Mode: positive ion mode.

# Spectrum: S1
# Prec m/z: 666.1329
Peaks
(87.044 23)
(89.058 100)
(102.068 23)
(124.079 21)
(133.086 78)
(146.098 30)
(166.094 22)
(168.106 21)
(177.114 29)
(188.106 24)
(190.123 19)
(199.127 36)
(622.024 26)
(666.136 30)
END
Small ions: 133.086 C6H13O3+, 87.044 C4H7O2+. Possible markers: 133.086 (polyethylene glycol unit). No formula scored well. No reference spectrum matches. Retention 4.1 min.

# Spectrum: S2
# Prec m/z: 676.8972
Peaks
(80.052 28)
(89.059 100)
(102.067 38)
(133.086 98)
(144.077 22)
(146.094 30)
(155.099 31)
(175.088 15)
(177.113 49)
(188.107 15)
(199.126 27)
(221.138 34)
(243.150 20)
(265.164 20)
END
Small ions: 133.086 C6H13O3+. Possible markers: 133.086 (polyethylene glycol unit). No formula scored well. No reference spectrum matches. Retention 4.1 min.

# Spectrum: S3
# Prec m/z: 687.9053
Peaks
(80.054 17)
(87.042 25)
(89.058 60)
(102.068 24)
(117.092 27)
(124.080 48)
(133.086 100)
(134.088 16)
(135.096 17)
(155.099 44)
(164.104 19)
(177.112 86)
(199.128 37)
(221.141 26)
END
Small ions: 133.086 C6H13O3+, 117.092 C6H13O2+. Possible markers: 133.086 (polyethylene glycol unit). No formula scored well. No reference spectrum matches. Retention 4.1 min.

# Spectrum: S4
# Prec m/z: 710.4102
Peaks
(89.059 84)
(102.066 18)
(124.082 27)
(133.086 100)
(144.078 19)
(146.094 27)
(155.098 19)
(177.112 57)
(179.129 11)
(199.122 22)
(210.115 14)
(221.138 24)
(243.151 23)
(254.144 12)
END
Small ions: 133.086 C6H13O3+, 102.066 C3H8N3O+. Possible markers: 133.086 (polyethylene glycol unit). No formula scored well. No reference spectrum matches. Retention 4.2 min.

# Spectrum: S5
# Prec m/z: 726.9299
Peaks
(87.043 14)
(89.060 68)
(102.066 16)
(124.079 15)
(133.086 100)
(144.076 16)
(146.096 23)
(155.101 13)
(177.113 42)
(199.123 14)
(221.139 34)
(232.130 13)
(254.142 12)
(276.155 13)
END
Small ions: 144.076 C5H10N3O2+, 133.086 C6H13O3+, 102.066 C3H8N3O+, 89.060 C4H9O2+. Possible markers: 133.086 (polyethylene glycol unit), 89.060 (polyethylene glycol unit). No formula scored well. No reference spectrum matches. Retention 4.2 min.

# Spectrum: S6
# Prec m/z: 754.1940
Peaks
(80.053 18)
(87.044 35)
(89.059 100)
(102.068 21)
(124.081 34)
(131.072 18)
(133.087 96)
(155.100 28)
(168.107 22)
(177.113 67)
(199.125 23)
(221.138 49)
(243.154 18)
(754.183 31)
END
Small ions: 133.087 C6H13O3+, 89.059 C4H9O2+, 87.044 C4H7O2+. Possible markers: 133.087 (polyethylene glycol unit), 89.059 (polyethylene glycol unit). No formula scored well. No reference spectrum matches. Retention 4.2 min.

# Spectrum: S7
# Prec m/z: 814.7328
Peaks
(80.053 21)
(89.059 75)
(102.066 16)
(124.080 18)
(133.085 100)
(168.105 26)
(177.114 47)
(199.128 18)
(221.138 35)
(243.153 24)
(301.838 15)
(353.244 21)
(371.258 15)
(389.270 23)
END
Small ions: 102.066 C3H8N3O+, 89.059 C4H9O2+. Possible markers: 89.059 (polyethylene glycol unit). No formula scored well. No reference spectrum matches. Retention 4.3 min.

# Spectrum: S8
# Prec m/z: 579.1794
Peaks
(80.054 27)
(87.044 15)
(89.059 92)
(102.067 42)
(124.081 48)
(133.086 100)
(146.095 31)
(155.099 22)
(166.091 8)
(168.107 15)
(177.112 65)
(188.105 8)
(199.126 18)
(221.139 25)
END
Small ions: 133.086 C6H13O3+, 89.059 C4H9O2+, 87.044 C4H7O2+. Possible markers: 133.086 (polyethylene glycol unit), 89.059 (polyethylene glycol unit). No formula scored well. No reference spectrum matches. Retention 4.3 min.

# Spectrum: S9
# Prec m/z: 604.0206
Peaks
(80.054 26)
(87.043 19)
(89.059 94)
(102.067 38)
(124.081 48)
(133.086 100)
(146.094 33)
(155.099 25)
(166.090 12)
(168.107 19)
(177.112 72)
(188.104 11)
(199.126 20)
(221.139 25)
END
Small ions: 133.086 C6H13O3+, 89.059 C4H9O2+, 87.043 C4H7O2+. Possible markers: 133.086 (polyethylene glycol unit), 89.059 (polyethylene glycol unit). No formula scored well. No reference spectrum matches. Retention 4.3 min.

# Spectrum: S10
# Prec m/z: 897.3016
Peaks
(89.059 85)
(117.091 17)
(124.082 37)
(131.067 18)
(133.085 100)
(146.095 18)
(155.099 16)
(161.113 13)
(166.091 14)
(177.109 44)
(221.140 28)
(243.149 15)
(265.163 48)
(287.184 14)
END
Small ions: 117.091 C6H13O2+, 89.059 C4H9O2+. Possible markers: 89.059 (polyethylene glycol unit). No formula scored well. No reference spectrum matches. Retention 4.3 min.

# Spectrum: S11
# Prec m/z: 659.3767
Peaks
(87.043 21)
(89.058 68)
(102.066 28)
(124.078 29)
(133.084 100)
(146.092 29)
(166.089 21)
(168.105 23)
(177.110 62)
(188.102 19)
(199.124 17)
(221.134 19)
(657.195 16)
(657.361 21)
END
Small ions: 146.092 C5H12N3O2+, 102.066 C3H8N3O+. No formula scored well. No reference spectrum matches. Retention 4.4 min.

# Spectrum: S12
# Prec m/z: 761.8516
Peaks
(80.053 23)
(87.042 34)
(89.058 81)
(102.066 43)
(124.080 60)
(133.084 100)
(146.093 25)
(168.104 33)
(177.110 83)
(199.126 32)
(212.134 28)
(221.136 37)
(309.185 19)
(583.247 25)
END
Small ions: 102.066 C3H8N3O+. No formula scored well. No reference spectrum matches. Retention 4.4 min.

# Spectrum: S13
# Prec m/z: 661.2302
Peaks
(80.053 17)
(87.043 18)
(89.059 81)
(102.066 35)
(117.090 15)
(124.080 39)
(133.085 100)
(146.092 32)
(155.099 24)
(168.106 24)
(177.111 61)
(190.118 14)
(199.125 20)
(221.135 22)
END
Small ions: 146.092 C5H12N3O2+, 89.059 C4H9O2+. Possible markers: 89.059 (polyethylene glycol unit). No formula scored well. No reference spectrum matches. Retention 4.4 min.

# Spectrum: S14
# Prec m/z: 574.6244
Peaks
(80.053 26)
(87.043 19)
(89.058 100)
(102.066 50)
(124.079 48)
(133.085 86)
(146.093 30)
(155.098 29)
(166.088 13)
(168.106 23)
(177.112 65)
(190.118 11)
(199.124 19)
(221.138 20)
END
Small ions: 102.066 C3H8N3O+, 87.043 C4H7O2+. No formula scored well. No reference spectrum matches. Retention 4.4 min.

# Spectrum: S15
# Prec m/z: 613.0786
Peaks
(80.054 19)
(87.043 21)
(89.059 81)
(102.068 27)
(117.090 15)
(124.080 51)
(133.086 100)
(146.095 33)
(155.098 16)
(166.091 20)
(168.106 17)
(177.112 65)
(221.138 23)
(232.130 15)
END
Small ions: 133.086 C6H13O3+. Possible markers: 133.086 (polyethylene glycol unit). No formula scored well. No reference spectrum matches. Retention 4.4 min.

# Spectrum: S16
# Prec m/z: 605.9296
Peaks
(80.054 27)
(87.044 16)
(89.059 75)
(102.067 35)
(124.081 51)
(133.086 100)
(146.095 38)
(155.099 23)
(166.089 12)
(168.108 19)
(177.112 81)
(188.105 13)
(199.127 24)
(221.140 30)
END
Small ions: 133.086 C6H13O3+, 89.059 C4H9O2+, 87.044 C4H7O2+. Possible markers: 133.086 (polyethylene glycol unit), 89.059 (polyethylene glycol unit). No formula scored well. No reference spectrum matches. Retention 4.4 min.

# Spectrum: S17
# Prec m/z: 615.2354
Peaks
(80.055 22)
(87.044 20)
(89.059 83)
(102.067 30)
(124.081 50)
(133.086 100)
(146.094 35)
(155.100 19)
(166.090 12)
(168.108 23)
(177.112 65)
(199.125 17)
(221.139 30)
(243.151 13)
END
Small ions: 133.086 C6H13O3+, 87.044 C4H7O2+. Possible markers: 133.086 (polyethylene glycol unit). No formula scored well. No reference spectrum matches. Retention 4.4 min.

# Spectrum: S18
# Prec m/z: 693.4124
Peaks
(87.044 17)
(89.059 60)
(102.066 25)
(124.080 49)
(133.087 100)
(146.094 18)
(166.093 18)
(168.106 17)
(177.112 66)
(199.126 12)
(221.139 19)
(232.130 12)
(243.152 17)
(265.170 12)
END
Small ions: 102.066 C3H8N3O+, 89.059 C4H9O2+, 87.044 C4H7O2+. Possible markers: 89.059 (polyethylene glycol unit). No formula scored well. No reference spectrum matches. Retention 4.4 min.

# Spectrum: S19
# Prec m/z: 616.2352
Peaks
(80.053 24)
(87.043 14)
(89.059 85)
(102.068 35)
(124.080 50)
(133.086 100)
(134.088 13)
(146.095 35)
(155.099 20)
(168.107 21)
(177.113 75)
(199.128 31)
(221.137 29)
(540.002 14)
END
Small ions: 133.086 C6H13O3+. Possible markers: 133.086 (polyethylene glycol unit). No formula scored well. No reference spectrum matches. Retention 4.4 min.

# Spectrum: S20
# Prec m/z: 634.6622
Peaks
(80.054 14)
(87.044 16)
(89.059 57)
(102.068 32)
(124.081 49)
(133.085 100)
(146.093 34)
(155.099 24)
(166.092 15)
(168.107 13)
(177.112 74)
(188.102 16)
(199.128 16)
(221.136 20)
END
Small ions: 89.059 C4H9O2+, 87.044 C4H7O2+. Possible markers: 89.059 (polyethylene glycol unit). No formula scored well. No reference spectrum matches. Retention 4.4 min.

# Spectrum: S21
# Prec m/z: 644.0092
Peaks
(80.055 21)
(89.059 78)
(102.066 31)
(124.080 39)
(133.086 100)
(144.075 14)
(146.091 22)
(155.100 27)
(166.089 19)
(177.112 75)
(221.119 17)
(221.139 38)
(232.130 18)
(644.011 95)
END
Small ions: 133.086 C6H13O3+, 102.066 C3H8N3O+, 89.059 C4H9O2+. Possible markers: 133.086 (polyethylene glycol unit), 89.059 (polyethylene glycol unit). No formula scored well. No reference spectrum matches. Retention 4.4 min.

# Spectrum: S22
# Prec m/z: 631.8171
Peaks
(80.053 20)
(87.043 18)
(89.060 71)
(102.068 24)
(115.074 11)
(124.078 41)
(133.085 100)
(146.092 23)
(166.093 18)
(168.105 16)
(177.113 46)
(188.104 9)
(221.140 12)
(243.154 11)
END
Small ions: 146.092 C5H12N3O2+, 89.060 C4H9O2+. Possible markers: 89.060 (polyethylene glycol unit). No formula scored well. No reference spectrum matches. Retention 4.5 min.

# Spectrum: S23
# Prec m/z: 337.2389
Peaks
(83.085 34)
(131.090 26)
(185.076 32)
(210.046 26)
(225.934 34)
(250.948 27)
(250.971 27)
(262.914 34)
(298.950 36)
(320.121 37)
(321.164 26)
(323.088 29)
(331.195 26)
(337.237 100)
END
Best ion formula, uncertain: C20H33O4+. A better scan would help confirm this. Retention 5.1 min.

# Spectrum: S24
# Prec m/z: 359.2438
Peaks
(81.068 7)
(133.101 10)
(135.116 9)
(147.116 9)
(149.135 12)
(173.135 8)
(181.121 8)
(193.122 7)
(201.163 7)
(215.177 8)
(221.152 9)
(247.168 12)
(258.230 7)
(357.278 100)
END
Small ions: 135.116 C10H15+, 133.101 C10H13+. No formula scored well. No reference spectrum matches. Retention 5.2 min.

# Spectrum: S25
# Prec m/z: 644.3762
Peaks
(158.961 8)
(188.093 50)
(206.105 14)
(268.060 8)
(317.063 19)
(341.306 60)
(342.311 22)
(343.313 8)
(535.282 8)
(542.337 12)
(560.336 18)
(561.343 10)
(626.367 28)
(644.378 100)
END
C29H59NO12P+; most likely C29H58NO12P as [M+H]+. No structure assigned. Likely class: Glycerophospholipids. A better scan would help confirm this. Retention 6.2 min.
Structure candidates for C29H58NO12P [M+H]+, most likely first: CCCCCCCCCCCCCCCCCC(=O)OCC(O)COP(=O)(O)OCCNCC1(O)OCC(O)C(O)C1O (29%) | CCCCCCCCCCCCCCCCCC(=O)OC(CO)COP(=O)(O)OCCNCC1(O)OCC(O)C(O)C1O (15%) | none of these (56%)
Peak formulas, by exact mass: 268.060 = C15H10NO4+ | 317.063 = C9H18O10P+ | 341.306 = C21H41O3+ | 560.336 = C28H51NO8P+ | 561.343 = C28H52NO8P+• | 626.367 = C29H57NO11P+ | 644.378 = C29H59NO12P+ (precursor)

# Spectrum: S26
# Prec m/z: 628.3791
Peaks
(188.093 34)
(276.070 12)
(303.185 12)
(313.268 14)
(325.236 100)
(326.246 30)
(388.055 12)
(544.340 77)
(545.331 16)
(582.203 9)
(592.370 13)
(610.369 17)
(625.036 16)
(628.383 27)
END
Precursor loses H2O to 610.369. No formula scored well. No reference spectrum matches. Retention 6.4 min.

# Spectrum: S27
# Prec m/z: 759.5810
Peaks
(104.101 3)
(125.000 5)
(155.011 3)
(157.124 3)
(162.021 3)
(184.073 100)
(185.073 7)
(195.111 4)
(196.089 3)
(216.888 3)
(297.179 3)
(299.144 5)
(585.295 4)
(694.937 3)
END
A weak lead: SM 40:6;O2, C45H81N2O6P, [M+H-H2O]+. Retention 6.5 min.
Peak formulas, by exact mass: 125.000 = C2H6O4P+ | 184.073 = C5H15NO4P+ | 299.144 = C22H19O+

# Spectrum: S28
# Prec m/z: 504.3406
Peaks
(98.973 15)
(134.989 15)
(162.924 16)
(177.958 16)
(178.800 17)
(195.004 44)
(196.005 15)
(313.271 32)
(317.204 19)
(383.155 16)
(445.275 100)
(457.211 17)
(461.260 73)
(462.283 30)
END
Best ion formula, uncertain: C24H52NNaO6P+. A better scan would help confirm this. Retention 6.6 min.

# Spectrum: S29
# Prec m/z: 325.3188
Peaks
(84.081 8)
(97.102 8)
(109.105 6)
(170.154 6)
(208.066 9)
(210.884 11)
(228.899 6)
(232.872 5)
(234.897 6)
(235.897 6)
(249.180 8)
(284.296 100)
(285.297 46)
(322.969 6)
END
Small ions: 97.102 C7H13+, 84.081 C5H10N+. No formula scored well. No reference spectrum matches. Retention 8.4 min.

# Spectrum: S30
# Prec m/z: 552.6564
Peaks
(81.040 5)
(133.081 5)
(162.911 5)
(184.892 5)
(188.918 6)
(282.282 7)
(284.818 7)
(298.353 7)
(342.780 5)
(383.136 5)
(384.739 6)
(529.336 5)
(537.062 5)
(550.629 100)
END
Reads as inorganic or metal-containing ion. A better scan would help confirm this. Retention 8.5 min.

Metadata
Species: Homo sapiens
Instrument: impact
Study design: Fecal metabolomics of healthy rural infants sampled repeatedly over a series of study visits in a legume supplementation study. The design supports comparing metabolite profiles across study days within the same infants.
This injection: clinical group: healthy; extract: ethanol-water (9:1); material: feces; method: C18 reverse phase, ESI positive, Maxis Impact HD; time: day 2
Data set: Malawi Legume Study
